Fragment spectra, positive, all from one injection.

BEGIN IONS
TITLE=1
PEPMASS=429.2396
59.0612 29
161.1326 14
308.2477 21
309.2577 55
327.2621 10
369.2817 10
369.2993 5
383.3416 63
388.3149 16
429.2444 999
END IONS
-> Low-mass fragments fit 161.1326 C12H17+, 59.0612 C2H7N2+. Retention 3.3 min.

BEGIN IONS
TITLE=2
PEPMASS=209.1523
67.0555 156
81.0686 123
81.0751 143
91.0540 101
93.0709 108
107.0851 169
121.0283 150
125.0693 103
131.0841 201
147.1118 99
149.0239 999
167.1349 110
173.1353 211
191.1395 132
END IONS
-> Low-mass fragments fit 107.0851 C8H11+, 91.0540 C7H7+. Retention 3.3 min.

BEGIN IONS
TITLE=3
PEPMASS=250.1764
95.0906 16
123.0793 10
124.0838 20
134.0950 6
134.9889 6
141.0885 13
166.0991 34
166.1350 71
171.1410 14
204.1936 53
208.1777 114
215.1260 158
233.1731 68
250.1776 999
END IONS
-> Ion formula probably C13H25NNaO2+. Another ion of the same compound would help confirm this. Retention 3.3 min.

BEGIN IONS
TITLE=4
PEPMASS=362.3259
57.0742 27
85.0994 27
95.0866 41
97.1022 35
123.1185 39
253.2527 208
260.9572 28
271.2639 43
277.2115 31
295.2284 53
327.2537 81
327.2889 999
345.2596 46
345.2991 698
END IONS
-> Likely the lipid MG 17:0 (C20H40O4, [M+NH4]+). Estimated probability 0.82. Retention 3.3 min.
Peaks:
  253.2527 C17H33O+
  271.2639 C17H35O2+ (C3H9NO2 lost)
  327.2889 C20H39O3+ (H2O + NH3 lost)
  345.2991 C20H41O4+ (NH3 lost)

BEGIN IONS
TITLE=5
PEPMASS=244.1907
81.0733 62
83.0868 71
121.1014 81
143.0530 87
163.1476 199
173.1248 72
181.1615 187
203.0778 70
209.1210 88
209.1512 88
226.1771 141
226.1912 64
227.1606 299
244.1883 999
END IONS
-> Unknown. Retention 3.3 min.

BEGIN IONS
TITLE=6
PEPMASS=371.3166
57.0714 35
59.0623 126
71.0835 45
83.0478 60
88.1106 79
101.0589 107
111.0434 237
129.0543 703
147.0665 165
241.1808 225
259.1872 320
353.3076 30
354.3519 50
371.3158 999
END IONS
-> [M+H]+ of C22H42O4; best candidate, uncertain: Di(2-ethylhexyl) adipate, CCCCC(CC)COC(=O)CCCCC(=O)OCC(CC)CCCC. Class: Fatty Acyls. A better scan would help confirm this. Estimated probability 0.62. Retention 3.4 min.
Peaks:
  101.0589 C5H9O2+
  111.0434 C6H7O2+
  129.0543 C6H9O3+
  241.1808 C14H25O3+
  371.3158 C22H43O4+ (precursor)
Possible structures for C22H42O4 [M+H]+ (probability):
  Di(2-ethylhexyl) adipate, CCCCC(CC)COC(=O)CCCCC(=O)OCC(CC)CCCC (62%)
  bis(2,2,4-trimethylpentyl) hexanedioate, CC(C)CC(C)(C)COC(=O)CCCCC(=O)OCC(C)(C)CC(C)C (4%)
  Dioctyl adipate, CCCCCCCCOC(=O)CCCCC(=O)OCCCCCCCC (3%)
  not listed (31%)

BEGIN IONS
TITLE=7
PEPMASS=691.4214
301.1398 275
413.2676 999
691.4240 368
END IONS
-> Ion formula probably C40H60NaO8+. Estimated probability 0.65. Retention 3.4 min.
Peaks:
  301.1398 C16H22NaO4+
  691.4240 C40H60NaO8+ (precursor)

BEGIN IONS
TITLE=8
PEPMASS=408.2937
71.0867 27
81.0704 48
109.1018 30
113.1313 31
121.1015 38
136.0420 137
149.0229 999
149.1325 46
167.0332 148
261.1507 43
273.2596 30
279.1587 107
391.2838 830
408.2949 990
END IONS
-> Ion formula probably C24H42NO2S+. Some main peaks are unassigned, so the spectrum may be mixed. Retention 3.4 min.

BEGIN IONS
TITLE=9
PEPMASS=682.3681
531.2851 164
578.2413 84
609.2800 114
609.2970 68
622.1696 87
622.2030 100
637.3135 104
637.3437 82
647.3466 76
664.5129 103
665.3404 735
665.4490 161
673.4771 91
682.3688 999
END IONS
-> Mass differences fit NH3 to 665.3404. Ranked ion formulas (unconfirmed): C38H50F2N3O6+ (score 0.09, explains 46%). Retention 3.5 min.

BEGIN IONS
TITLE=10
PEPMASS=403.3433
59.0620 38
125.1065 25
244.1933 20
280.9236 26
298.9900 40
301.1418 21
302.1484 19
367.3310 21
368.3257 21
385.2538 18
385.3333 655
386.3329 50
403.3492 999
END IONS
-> Mass differences fit H2O to 385.3333. Ranked ion formulas (unconfirmed): C23H47O5+ (score 0.66, explains 34%); C24H43N4O+ (score 0.32, explains 37%). Top candidate: [M+H]+ of C23H46O5. Retention 3.5 min.

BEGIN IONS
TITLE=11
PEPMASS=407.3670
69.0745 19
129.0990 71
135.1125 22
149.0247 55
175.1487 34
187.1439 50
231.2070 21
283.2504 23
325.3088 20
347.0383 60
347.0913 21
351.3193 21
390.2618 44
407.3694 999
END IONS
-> Ion formula probably C30H47+. Another ion of the same compound would help confirm this. Retention 3.6 min.

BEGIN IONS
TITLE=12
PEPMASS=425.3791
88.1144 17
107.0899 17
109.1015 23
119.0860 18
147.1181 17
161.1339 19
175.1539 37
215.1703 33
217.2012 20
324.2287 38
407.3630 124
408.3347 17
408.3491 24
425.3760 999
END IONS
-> Ion formula C30H49O+; adduct and structure open. Retention 3.6 min.

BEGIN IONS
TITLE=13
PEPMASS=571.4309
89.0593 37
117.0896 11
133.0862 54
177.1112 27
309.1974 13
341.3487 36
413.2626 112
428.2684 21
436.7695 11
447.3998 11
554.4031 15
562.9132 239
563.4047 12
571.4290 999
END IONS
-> Low-mass fragments fit 133.0862 C6H13O3+, 89.0593 C4H9O2+. Retention 3.6 min.

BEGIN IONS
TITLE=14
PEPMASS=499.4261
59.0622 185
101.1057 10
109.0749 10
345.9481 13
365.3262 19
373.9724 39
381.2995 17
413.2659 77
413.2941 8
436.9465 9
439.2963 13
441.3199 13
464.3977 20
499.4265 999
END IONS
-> Ion formula probably C32H55N2O2+. Another ion of the same compound would help confirm this. Retention 3.7 min.

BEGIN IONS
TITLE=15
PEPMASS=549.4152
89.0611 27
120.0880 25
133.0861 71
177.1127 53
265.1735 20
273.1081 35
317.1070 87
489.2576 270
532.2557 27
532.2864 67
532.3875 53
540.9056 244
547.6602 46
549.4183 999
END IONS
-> Mass differences fit NH3 to 532.3875. Low-mass fragments fit 133.0861 C6H13O3+. Retention 3.7 min.

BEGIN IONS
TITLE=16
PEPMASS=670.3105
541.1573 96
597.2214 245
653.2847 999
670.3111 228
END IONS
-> Mass differences fit NH3 to 653.2847. Ranked ion formulas (unconfirmed): C36H45N3NaO8+ (score 0.15, explains 100%); C36H43F3N3O6+ (score 0.11, explains 100%). Retention 3.7 min.

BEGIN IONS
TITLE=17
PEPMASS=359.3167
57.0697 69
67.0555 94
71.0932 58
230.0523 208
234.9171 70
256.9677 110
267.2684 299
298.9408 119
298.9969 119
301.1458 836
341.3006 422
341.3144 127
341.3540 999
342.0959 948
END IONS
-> Ion formula probably C21H43O4+. Retention 3.7 min.

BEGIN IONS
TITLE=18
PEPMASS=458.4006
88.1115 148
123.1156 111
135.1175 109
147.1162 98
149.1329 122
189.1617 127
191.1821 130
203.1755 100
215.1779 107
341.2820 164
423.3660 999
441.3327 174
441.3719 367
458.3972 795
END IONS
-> Ion formula probably C30H52NO2+. A better scan would help confirm this. Retention 3.7 min.

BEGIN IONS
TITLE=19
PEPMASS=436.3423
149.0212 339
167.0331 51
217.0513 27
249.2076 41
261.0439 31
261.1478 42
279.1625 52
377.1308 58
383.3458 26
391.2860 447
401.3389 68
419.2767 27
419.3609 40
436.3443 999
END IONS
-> Ion formula C26H46NO4+; adduct and structure open. A better scan would help confirm this. Retention 3.9 min.

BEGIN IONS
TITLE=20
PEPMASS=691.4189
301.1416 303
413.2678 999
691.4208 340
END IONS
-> Ion formula probably C40H60NaO8+. Estimated probability 0.64. Retention 3.9 min.
Peaks:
  301.1416 C16H22NaO4+
  691.4208 C40H60NaO8+ (precursor)

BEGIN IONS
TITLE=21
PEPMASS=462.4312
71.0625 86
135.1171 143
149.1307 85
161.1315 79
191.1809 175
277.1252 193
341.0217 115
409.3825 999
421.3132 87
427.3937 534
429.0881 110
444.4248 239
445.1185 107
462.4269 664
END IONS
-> Mass differences fit H2O + NH3 to 427.3937. Low-mass fragments fit 135.1171 C10H15+. Ranked ion formulas (unconfirmed): C30H56NO2+ (score 0.20, explains 35%). Retention 4.0 min.

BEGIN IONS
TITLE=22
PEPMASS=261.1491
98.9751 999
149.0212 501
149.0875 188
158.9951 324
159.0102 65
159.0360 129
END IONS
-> Ion formula probably C16H21O3+. A better scan would help confirm this. Retention 4.0 min.

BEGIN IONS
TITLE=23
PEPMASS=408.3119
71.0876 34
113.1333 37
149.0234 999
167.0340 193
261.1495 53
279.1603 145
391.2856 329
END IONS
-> Ion C24H42NO4+, likely [M+NH4]+ of C24H38O4; structure open. Class: Benzene and substituted derivatives. Estimated probability 0.87. Retention 4.0 min.
Peaks:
  149.0234 C8H5O3+
  167.0340 C8H7O4+
  279.1603 C16H23O4+
  391.2856 C24H39O4+ (NH3 lost)
Possible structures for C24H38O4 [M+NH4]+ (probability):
  Bis(2-ethylhexyl) terephthalate, CCCCC(CC)COC(=O)c1ccc(C(=O)OCC(CC)CCCC)cc1 (30%)
  bis(2-ethylhexyl) benzene-1,3-dicarboxylate, CCCCC(CC)COC(=O)c1cccc(C(=O)OCC(CC)CCCC)c1 (9%)
  dioctyl benzene-1,4-dicarboxylate, CCCCCCCCOC(=O)c1ccc(C(=O)OCCCCCCCC)cc1 (6%)
  bis(6-methylheptyl) benzene-1,3-dicarboxylate, CC(C)CCCCCOC(=O)c1cccc(C(=O)OCCCCCC(C)C)c1 (4%)
  dioctyl benzene-1,3-dicarboxylate, CCCCCCCCOC(=O)c1cccc(C(=O)OCCCCCCCC)c1 (4%)
  not listed (47%)

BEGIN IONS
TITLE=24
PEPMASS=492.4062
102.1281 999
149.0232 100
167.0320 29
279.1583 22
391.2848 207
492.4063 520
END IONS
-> Ion formula probably C30H54NO4+. A better scan would help confirm this. Estimated probability 0.79. Retention 4.0 min.
Peaks:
  149.0232 C8H5O3+
  391.2848 C24H39O4+
  492.4063 C30H54NO4+ (precursor)

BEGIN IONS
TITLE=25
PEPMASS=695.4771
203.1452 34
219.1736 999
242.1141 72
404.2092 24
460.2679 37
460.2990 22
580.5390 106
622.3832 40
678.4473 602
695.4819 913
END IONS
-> Ranked ion formulas (unconfirmed): C35H68N4NaO6S+ (score 0.84, explains 88%); C40H63N4O6+ (score 0.15, explains 84%). Top candidate: [M+Na]+ of C35H68N4O6S. If C35H68N4NaO6S+: fragment formulas: 678.4473 C35H65N3NaO6S+, 219.1736 C15H23O+. Retention 4.1 min.

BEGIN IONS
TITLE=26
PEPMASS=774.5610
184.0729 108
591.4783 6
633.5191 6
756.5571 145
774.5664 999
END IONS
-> A weak lead: PC 34:2;O, C42H80NO9P, [M+H]+. A better scan would help confirm this. Estimated probability 0.57. Retention 4.2 min.
Peaks:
  184.0729 C5H15NO4P+
  633.5191 C36H74O6P+
  756.5571 C42H79NO8P+ (H2O lost)
  774.5664 C42H81NO9P+ (precursor)

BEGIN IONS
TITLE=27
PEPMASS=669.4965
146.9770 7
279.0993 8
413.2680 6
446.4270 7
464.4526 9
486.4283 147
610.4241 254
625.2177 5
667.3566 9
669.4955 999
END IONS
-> A weak lead: SM 30:1;O2, C35H71N2O6P, [M+Na]+. Estimated probability 0.53. Retention 4.3 min.
Peaks:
  610.4241 C32H62NNaO6P+ (C3H9N lost)
  669.4955 C35H71N2NaO6P+ (precursor)

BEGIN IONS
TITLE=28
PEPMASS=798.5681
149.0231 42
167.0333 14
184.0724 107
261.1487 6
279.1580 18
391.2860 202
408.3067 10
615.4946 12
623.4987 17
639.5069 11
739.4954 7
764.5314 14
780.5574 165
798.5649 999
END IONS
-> A weak lead: PC 36:4;O, C44H80NO9P, [M+H]+. A better scan would help confirm this. Estimated probability 0.67. Retention 4.4 min.
Peaks:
  149.0231 C8H5O3+
  167.0333 C8H7O4+
  184.0724 C5H15NO4P+
  279.1580 C16H23O4+
  391.2860 C24H39O4+
  780.5574 C44H79NO8P+ (H2O lost)
  798.5649 C44H81NO9P+ (precursor)

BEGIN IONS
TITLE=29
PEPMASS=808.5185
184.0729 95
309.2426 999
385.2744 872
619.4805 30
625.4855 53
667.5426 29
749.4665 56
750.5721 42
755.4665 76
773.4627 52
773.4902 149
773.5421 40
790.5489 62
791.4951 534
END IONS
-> Ion formula probably C44H75NO10P+. Retention 4.4 min.
Peaks:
  184.0729 C5H15NO4P+
  309.2426 C19H33O3+
  385.2744 C25H37O3+
  755.4665 C44H68O8P+ (2 H2O + NH3 lost)

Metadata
Source: Homo sapiens
Genotype: empty vector
Medium: delipidated serum DMEM
Strain: HuH-7_Lok
Treatment: BSA-oleic acid
Material: cells
Method: positive mode QTOF
Dose: 200 uM
Time: 24 hours
Project: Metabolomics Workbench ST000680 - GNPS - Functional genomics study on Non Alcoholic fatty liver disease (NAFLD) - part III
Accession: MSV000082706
